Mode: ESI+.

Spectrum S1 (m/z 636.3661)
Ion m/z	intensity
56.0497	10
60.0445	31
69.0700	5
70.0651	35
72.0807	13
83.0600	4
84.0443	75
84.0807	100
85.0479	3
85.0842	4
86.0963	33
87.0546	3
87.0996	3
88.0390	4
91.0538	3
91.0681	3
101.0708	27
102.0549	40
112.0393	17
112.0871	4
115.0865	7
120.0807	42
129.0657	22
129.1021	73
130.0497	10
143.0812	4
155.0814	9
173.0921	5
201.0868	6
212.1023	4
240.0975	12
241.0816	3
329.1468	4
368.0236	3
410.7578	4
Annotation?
Small ions: 173.0921 C7H13N2O3+, 155.0814 C7H11N2O2+, 130.0497 C5H8NO3+, 129.1021 C6H13N2O+, 129.0657 C5H9N2O2+, 120.0807 C8H10N+, 115.0865 C5H11N2O+, 112.0393 C5H6NO2+, 102.0549 C4H8NO2+, 101.0708 C4H9N2O+, 86.0963 C5H12N+, 84.0807 C5H10N+, 84.0443 C4H6NO+, 72.0807 C4H10N+, 70.0651 C4H8N+, 69.0700 C5H9+, 60.0445 C2H6NO+, 56.0497 C3H6N+. Often a marker: 120.0807 (phenylalanine immonium), 86.0963 (leucine or isoleucine immonium), 84.0807 (lysine or pipecolate immonium); isomers are possible. Ranked ion formulas (unconfirmed): C25H50N9O10+ (score 0.12, explains 100%). It comes off at 244 s.

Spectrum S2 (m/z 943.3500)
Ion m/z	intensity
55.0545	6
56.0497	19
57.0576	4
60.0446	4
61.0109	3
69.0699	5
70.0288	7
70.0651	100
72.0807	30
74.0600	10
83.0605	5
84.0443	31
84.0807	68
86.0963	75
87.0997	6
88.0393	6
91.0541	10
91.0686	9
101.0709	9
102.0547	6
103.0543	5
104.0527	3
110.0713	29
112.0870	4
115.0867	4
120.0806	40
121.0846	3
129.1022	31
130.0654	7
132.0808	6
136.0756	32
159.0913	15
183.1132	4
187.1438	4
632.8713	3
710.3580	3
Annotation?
Small ions: 159.0913 C10H11N2+, 136.0756 C8H10NO+, 132.0808 C9H10N+, 130.0654 C9H8N+, 129.1022 C6H13N2O+, 120.0806 C8H10N+, 110.0713 C5H8N3+, 103.0543 C8H7+, 102.0547 C4H8NO2+, 101.0709 C4H9N2O+, 91.0541 C7H7+, 88.0393 C3H6NO2+, 86.0963 C5H12N+, 84.0807 C5H10N+, 84.0443 C4H6NO+, 83.0605 C4H7N2+, 74.0600 C3H8NO+, 72.0807 C4H10N+, 70.0651 C4H8N+, 70.0288 C3H4NO+, 69.0699 C5H9+, 56.0497 C3H6N+, 55.0545 C4H7+. Often a marker: 136.0756 (tyrosine immonium), 120.0806 (phenylalanine immonium), 110.0713 (histidine immonium); isomers are possible. It comes off at 299 s.

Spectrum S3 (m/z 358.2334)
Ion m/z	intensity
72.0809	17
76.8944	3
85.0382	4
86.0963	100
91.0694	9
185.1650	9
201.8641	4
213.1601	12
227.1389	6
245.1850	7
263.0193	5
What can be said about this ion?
Likely formula C17H31N3O5 ([M+H]+, ion C17H32N3O5+). (p = 0.86). It comes off at 290 s.
Annotated peaks: m/z 72.0809 C4H10N+ | m/z 86.0963 C5H12N+ | m/z 185.1650 C10H21N2O+ (C7H11NO4 lost) | m/z 213.1601 C11H21N2O2+ (C6H11NO3 lost) | m/z 227.1389 C11H19N2O3+ (C6H13NO2 lost) | m/z 245.1850 C12H25N2O3+ (C5H7NO2 lost)

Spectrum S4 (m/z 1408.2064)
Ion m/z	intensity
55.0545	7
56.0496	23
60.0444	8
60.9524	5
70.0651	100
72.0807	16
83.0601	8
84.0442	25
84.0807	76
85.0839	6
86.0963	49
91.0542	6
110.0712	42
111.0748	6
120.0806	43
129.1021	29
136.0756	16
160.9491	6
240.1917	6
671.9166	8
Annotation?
Small ions: 136.0756 C8H10NO+, 129.1021 C6H13N2O+, 120.0806 C8H10N+, 110.0712 C5H8N3+, 91.0542 C7H7+, 86.0963 C5H12N+, 84.0807 C5H10N+, 84.0442 C4H6NO+, 83.0601 C4H7N2+, 72.0807 C4H10N+, 70.0651 C4H8N+, 60.0444 C2H6NO+, 56.0496 C3H6N+, 55.0545 C4H7+. Often a marker: 136.0756 (tyrosine immonium), 120.0806 (phenylalanine immonium), 110.0712 (histidine immonium); isomers are possible. It comes off at 295 s.

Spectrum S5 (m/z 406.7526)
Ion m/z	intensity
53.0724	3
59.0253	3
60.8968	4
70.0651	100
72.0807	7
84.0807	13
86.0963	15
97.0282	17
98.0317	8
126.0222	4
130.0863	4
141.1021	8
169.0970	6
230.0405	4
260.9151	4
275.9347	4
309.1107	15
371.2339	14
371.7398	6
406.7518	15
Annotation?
Small ions: 169.0970 C8H13N2O2+, 141.1021 C7H13N2O+, 97.0282 C5H5O2+, 86.0963 C5H12N+, 84.0807 C5H10N+, 72.0807 C4H10N+, 70.0651 C4H8N+. Often a marker: 86.0963 (leucine or isoleucine immonium), 70.0651 (proline immonium); isomers are possible. It comes off at 181 s.

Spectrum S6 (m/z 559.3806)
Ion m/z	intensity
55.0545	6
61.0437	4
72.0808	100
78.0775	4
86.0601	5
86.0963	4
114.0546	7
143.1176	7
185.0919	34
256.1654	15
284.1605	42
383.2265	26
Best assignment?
Ranked ion formulas (unconfirmed): C26H51N6O7+ (score 0.81, explains 85%). If right, neutral C26H50N6O7, [M+H]+. Under C26H51N6O7+: peaks explained: 284.1605 C13H22N3O4+, 256.1654 C12H22N3O3+, 185.0919 C8H13N2O3+, 143.1176 C7H15N2O+, 114.0546 C5H8NO2+, 86.0963 C5H12N+, 86.0601 C4H8NO+, 72.0808 C4H10N+, 55.0545 C4H7+. It comes off at 288 s.

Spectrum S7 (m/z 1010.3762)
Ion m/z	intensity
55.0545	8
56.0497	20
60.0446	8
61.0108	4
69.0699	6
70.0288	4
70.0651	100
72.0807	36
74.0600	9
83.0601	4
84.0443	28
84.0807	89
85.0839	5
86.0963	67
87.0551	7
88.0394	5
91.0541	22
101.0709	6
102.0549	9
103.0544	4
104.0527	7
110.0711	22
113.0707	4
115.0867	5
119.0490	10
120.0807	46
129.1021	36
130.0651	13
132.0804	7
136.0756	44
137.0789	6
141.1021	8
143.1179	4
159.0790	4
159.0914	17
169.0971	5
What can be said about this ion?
Small ions: 159.0914 C10H11N2+, 141.1021 C7H13N2O+, 136.0756 C8H10NO+, 132.0804 C9H10N+, 130.0651 C9H8N+, 129.1021 C6H13N2O+, 120.0807 C8H10N+, 115.0867 C5H11N2O+, 110.0711 C5H8N3+, 102.0549 C4H8NO2+, 101.0709 C4H9N2O+, 91.0541 C7H7+, 87.0551 C3H7N2O+, 86.0963 C5H12N+, 84.0807 C5H10N+, 84.0443 C4H6NO+, 74.0600 C3H8NO+, 72.0807 C4H10N+, 70.0651 C4H8N+, 69.0699 C5H9+, 60.0446 C2H6NO+, 56.0497 C3H6N+, 55.0545 C4H7+. Often a marker: 159.0914 (tryptophan immonium), 136.0756 (tyrosine immonium), 120.0807 (phenylalanine immonium); isomers are possible. It comes off at 299 s.

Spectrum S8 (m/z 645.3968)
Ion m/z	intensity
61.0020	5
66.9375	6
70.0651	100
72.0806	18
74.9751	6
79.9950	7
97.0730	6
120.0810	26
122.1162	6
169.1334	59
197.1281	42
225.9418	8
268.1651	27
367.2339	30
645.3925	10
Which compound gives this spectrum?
Ion formula probably C33H53N6O7+. (p = 0.56). It comes off at 290 s.
Annotated peaks: m/z 70.0651 C4H8N+ | m/z 72.0806 C4H10N+ | m/z 120.0810 C8H10N+ | m/z 169.1334 C9H17N2O+ | m/z 197.1281 C10H17N2O2+ | m/z 268.1651 C13H22N3O3+ | m/z 367.2339 C18H31N4O4+ | m/z 645.3925 precursor

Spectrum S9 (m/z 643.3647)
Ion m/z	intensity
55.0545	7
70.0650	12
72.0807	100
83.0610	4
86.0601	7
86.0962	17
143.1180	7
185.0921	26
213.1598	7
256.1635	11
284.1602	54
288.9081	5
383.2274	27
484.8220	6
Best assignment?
Small ions: 143.1180 C7H15N2O+, 86.0962 C5H12N+, 86.0601 C4H8NO+, 72.0807 C4H10N+, 70.0650 C4H8N+, 55.0545 C4H7+. Often a marker: 86.0962 (leucine or isoleucine immonium); isomers are possible. Ranked ion formulas (unconfirmed): C29H51N6O10+ (score 0.21, explains 88%). It comes off at 275 s.

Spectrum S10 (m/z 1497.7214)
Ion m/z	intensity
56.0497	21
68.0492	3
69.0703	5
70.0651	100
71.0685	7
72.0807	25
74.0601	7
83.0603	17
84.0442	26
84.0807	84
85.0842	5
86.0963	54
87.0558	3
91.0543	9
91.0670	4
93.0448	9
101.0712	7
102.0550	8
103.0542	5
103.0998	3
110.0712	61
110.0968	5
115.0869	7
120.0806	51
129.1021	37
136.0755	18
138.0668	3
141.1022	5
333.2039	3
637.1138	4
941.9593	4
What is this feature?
Small ions: 136.0755 C8H10NO+, 129.1021 C6H13N2O+, 120.0806 C8H10N+, 115.0869 C5H11N2O+, 110.0968 C7H12N+, 110.0712 C5H8N3+, 103.0542 C8H7+, 102.0550 C4H8NO2+, 101.0712 C4H9N2O+, 93.0448 C5H5N2+, 91.0543 C7H7+, 86.0963 C5H12N+, 84.0807 C5H10N+, 84.0442 C4H6NO+, 83.0603 C4H7N2+, 74.0601 C3H8NO+, 72.0807 C4H10N+, 70.0651 C4H8N+, 69.0703 C5H9+, 56.0497 C3H6N+. Often a marker: 136.0755 (tyrosine immonium), 120.0806 (phenylalanine immonium), 110.0712 (histidine immonium); isomers are possible. It comes off at 296 s.

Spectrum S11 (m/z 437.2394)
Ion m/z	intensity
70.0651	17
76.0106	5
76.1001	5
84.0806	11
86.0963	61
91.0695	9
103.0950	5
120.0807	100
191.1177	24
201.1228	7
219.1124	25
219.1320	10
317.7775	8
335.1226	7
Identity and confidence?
Likely formula C21H32N4O6 ([M+H]+, ion C21H33N4O6+). (p = 0.73). It comes off at 237 s.
Annotated peaks: m/z 70.0651 C4H8N+ | m/z 84.0806 C5H10N+ | m/z 86.0963 C5H12N+ | m/z 120.0807 C8H10N+ | m/z 191.1177 C11H15N2O+ | m/z 201.1228 C9H17N2O3+ | m/z 219.1124 C12H15N2O2+ | m/z 335.1226 C16H19N2O6+ (C5H14N2 lost)

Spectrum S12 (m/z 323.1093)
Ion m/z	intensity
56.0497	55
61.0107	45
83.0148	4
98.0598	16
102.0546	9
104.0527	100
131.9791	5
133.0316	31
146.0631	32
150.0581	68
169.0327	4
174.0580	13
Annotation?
Likely CSCCC(NC(=O)C(CCSC)NC(C)=O)C(=O)O or a close isomer (C12H22N2O4S2, [M+H]+). Likely class: Carboxylic acids and derivatives. (p = 0.77). It comes off at 247 s.
Ranked candidates for C12H22N2O4S2 [M+H]+: 0.77 CSCCC(NC(=O)C(CCSC)NC(C)=O)C(=O)O | 0.23 not listed
Annotated peaks: m/z 56.0497 C3H6N+ | m/z 61.0107 C2H5S+ | m/z 98.0598 C5H8NO+ | m/z 102.0546 C4H8NO2+ | m/z 104.0527 C4H10NS+ | m/z 133.0316 C5H9O2S+ (C7H14N2O2S lost) | m/z 146.0631 C6H12NOS+ (C6H11NO3S lost) | m/z 150.0581 C5H12NO2S+ (C7H11NO2S lost) | m/z 174.0580 C7H12NO2S+ (C5H11NO2S lost)

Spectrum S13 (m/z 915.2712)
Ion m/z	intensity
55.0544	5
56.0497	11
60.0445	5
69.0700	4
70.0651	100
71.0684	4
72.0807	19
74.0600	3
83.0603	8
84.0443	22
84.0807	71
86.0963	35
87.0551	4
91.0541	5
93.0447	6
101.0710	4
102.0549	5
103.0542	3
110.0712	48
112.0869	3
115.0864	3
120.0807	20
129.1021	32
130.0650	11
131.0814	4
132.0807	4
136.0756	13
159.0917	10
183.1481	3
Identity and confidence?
Small ions: 159.0917 C10H11N2+, 136.0756 C8H10NO+, 130.0650 C9H8N+, 129.1021 C6H13N2O+, 120.0807 C8H10N+, 110.0712 C5H8N3+, 93.0447 C5H5N2+, 86.0963 C5H12N+, 84.0807 C5H10N+, 84.0443 C4H6NO+, 83.0603 C4H7N2+, 72.0807 C4H10N+, 70.0651 C4H8N+, 60.0445 C2H6NO+, 56.0497 C3H6N+. Often a marker: 120.0807 (phenylalanine immonium), 110.0712 (histidine immonium), 86.0963 (leucine or isoleucine immonium); isomers are possible. It comes off at 292 s.

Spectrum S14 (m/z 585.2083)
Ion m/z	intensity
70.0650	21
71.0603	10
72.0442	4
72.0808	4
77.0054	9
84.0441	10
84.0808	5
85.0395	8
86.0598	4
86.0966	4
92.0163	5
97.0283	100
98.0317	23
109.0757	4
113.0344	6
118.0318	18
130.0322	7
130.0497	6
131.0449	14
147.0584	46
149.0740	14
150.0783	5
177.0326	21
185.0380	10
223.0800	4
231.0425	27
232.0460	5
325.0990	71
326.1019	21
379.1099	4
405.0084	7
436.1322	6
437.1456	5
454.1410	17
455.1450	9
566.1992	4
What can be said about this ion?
Small ions: 130.0497 C5H8NO3+, 113.0344 C4H5N2O2+, 97.0283 C5H5O2+, 85.0395 C3H5N2O+, 84.0808 C5H10N+, 84.0441 C4H6NO+, 71.0603 C3H7N2+, 70.0650 C4H8N+. Often a marker: 70.0650 (proline immonium); isomers are possible. Ranked ion formulas (unconfirmed): C30H37N2O6S2+ (score 0.16, explains 92%). It comes off at 195 s.

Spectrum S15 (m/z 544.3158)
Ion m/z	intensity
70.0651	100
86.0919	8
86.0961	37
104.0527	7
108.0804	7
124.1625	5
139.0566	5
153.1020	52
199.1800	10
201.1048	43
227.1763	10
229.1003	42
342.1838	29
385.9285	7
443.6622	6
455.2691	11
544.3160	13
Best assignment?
Ion formula probably C25H46N5O6S+. (p = 0.77). It comes off at 276 s.
Ranked candidates for C25H45N5O6S [M+H]+: 0.08 CSCCC(NC(=O)C1CCCN1)C(=O)NC(CC(C)C)C(=O)NC(CC(C)C)C(=O)NC(C)C(=O)O (in silico) | 0.05 CCC(C)C(N)C(=O)N1CCCC1C(=O)NC(CCSC)C(=O)NC(CC(C)C)C(=O)NC(C)C(=O)O (in silico) | 0.87 not listed
Annotated peaks: m/z 70.0651 C4H8N+ | m/z 86.0961 C5H12N+ | m/z 104.0527 C4H10NS+ | m/z 108.0804 C7H10N+ | m/z 139.0566 C8H11S+ | m/z 153.1020 C8H13N2O+ | m/z 199.1800 C11H23N2O+ | m/z 201.1048 C9H17N2OS+ | m/z 342.1838 C16H28N3O3S+ | m/z 455.2691 C22H39N4O4S+ (C3H7NO2 lost) | m/z 544.3160 precursor

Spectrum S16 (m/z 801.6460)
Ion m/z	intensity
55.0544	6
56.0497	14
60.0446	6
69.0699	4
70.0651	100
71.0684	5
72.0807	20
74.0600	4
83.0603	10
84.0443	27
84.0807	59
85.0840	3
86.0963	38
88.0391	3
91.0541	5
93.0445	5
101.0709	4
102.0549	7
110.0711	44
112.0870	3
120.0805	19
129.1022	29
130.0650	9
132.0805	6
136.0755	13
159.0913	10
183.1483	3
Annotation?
Small ions: 159.0913 C10H11N2+, 136.0755 C8H10NO+, 132.0805 C9H10N+, 130.0650 C9H8N+, 129.1022 C6H13N2O+, 120.0805 C8H10N+, 110.0711 C5H8N3+, 102.0549 C4H8NO2+, 93.0445 C5H5N2+, 86.0963 C5H12N+, 84.0807 C5H10N+, 84.0443 C4H6NO+, 83.0603 C4H7N2+, 72.0807 C4H10N+, 70.0651 C4H8N+, 60.0446 C2H6NO+, 56.0497 C3H6N+, 55.0544 C4H7+. Often a marker: 120.0805 (phenylalanine immonium), 110.0711 (histidine immonium), 86.0963 (leucine or isoleucine immonium); isomers are possible. It comes off at 291 s.

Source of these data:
Source: Mus musculus
MS platform: Q Exactive
Study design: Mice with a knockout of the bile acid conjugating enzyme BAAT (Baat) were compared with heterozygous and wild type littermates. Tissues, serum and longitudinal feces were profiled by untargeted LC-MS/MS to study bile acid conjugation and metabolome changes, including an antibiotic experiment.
Genotype: wild type
Extract: 70% methanol
Material: liver
Title: BAAT knockout mouse metabolome
Accession: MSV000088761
